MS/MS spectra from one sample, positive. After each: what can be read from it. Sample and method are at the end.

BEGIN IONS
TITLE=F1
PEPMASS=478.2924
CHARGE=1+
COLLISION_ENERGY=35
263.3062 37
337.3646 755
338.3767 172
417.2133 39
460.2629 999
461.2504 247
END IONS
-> Ion formula probably C23H45NO7P+. This scan alone may not settle the call. RT 79.5 min.

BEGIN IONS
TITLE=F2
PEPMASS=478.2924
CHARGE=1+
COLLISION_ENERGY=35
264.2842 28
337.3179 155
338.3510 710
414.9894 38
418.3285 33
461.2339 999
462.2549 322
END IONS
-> Ion formula probably C23H45NO7P+. This scan alone may not settle the call. Much of the strong signal is not assigned to this ion. RT 79.6 min.

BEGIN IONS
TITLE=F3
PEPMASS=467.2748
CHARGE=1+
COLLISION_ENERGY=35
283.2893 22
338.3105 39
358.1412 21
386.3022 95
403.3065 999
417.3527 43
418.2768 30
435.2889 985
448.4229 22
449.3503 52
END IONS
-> Tentative formulas, best first: C22H44O8P+ (score 0.13, explains 54%). RT 79.2 min.

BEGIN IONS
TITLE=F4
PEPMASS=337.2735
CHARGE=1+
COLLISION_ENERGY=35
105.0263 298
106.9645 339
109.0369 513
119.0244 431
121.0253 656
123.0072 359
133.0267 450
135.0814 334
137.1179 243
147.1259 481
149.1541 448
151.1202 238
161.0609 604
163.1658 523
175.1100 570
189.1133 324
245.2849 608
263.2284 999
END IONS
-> Ion formula probably C21H37O3+. This scan alone may not settle the call. Much of the strong signal is not assigned to this ion. RT 78.1 min.

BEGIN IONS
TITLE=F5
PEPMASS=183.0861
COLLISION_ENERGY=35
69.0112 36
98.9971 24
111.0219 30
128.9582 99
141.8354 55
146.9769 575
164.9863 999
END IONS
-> Ion formula probably C6H15O6+. This scan alone may not settle the call. Much of the strong signal is not assigned to this ion. RT 77.7 min.

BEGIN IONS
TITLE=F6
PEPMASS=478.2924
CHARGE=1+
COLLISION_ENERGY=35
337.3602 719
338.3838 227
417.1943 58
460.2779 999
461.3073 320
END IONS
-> Ion formula probably C23H45NO7P+. This scan alone may not settle the call. Much of the strong signal is not assigned to this ion. RT 79.5 min.

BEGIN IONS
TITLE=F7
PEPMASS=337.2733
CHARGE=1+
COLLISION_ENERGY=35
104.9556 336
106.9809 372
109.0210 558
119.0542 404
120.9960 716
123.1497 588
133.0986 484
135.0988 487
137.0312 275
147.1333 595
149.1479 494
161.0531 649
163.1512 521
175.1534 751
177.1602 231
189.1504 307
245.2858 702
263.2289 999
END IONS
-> Ion formula probably C21H37O3+. Much of the strong signal is not assigned to this ion. RT 78.1 min.

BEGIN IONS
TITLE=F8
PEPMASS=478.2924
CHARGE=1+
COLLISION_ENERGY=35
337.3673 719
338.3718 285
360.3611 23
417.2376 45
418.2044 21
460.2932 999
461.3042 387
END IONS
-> Ion formula probably C23H45NO7P+. This scan alone may not settle the call. Much of the strong signal is not assigned to this ion. RT 79.4 min.

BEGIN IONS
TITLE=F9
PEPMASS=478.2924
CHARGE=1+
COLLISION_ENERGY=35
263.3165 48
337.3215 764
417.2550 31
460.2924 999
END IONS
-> Ion formula probably C23H45NO7P+. This scan alone may not settle the call. Much of the strong signal is not assigned to this ion. RT 79.4 min.

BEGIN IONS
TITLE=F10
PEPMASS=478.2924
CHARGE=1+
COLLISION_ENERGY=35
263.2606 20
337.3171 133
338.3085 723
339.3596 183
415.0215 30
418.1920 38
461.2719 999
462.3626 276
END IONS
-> Ion formula probably C23H45NO7P+. This scan alone may not settle the call. RT 79.6 min.

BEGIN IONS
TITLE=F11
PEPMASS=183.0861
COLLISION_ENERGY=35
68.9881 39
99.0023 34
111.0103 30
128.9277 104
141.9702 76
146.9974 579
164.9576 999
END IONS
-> Ion formula probably C6H15O6+. Much of the strong signal is not assigned to this ion. RT 77.6 min.

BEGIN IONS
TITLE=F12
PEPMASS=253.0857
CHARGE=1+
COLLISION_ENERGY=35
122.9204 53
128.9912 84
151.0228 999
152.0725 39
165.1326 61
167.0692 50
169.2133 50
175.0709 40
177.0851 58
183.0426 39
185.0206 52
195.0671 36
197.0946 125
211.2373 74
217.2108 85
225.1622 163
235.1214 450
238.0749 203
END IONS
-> Ion formula probably C16H13O3+. This scan alone may not settle the call. Much of the strong signal is not assigned to this ion. RT 77.8 min.

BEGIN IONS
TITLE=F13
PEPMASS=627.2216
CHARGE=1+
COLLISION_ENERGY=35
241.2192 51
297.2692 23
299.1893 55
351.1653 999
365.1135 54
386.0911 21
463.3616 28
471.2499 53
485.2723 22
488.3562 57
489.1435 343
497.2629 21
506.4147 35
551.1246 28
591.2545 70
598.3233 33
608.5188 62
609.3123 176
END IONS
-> Tentative formulas, best first: C32H34F3N4O4S+ (score 0.12, explains 59%). RT 78.4 min.

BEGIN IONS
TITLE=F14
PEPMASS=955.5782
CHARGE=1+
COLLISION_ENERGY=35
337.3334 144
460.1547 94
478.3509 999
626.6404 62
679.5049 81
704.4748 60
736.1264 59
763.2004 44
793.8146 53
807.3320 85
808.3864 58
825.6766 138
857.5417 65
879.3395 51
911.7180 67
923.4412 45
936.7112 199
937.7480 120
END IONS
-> A weak lead: LPE 18:2, C23H44NO7P, [2M+H]+. Another ion of the same compound would help confirm this. RT 79.6 min.
Fragment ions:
  857.5417 C41H83N2O12P2+ (loss of C5H6O2)

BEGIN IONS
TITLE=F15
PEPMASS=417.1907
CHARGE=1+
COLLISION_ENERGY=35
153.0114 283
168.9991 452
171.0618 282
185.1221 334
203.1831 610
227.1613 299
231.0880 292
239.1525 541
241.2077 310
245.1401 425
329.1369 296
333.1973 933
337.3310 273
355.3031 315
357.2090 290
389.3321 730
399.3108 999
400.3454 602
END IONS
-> Unassigned. RT 78.5 min.

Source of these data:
Listed for the study as a whole: Petroselinum crispum, blank sample
MS platform: LTQ-FT (Thermo Fisher Scientific)
Sample: organism: Petroselinum crispum; cultivar: Paramount; treatment: cultivation shelf grown, 34S labeled
Data set: LC-MS analysis of parsley
Repository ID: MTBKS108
